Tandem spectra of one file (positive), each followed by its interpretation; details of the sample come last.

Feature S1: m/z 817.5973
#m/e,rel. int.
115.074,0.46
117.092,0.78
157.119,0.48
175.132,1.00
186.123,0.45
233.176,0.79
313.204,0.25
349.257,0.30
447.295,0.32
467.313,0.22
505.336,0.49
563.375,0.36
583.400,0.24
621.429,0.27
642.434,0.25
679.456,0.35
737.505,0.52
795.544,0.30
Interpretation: Unassigned. tR 720 s.

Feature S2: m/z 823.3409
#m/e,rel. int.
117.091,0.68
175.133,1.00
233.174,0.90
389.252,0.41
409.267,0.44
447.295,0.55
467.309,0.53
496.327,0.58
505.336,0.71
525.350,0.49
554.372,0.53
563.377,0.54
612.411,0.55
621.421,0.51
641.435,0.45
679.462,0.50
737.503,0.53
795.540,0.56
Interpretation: Fragments with one fitting formula: 117.091 C6H13O2+. tR 703 s.

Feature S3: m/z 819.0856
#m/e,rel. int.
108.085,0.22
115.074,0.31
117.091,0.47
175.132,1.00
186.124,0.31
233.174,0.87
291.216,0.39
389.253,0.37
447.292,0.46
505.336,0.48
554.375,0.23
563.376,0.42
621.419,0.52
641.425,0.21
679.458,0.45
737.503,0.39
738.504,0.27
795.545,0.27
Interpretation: Fragments with one fitting formula: 117.091 C6H13O2+. tR 720 s.

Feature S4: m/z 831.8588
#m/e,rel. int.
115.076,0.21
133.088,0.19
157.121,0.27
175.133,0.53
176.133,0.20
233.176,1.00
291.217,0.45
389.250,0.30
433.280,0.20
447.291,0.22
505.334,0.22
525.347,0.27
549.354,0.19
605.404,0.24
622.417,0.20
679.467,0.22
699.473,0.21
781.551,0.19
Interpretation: Fragments with one fitting formula: 115.076 C6H11O2+. tR 707 s.

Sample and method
Species: Mus musculus
Mass spectrometer: impact
Study design: Mouse caecum tissue extracts were profiled by untargeted LC-MS/MS to study metabolites linked to intestinal FXR agonism and colon cancer. Runs include healthy caecum samples, colorectal cancer samples, solvent blanks, wash runs and standard mixes.
Sample metadata: health: healthy; method: C18 RP-UHPLC, Bruker Maxis Impact, positive ESI; extract: methanol-water (1:1); material: caecum tissue
Dataset: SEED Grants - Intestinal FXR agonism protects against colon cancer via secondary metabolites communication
Tags: SEED Grants, Mouse, GNPS, Metabolomics
MassIVE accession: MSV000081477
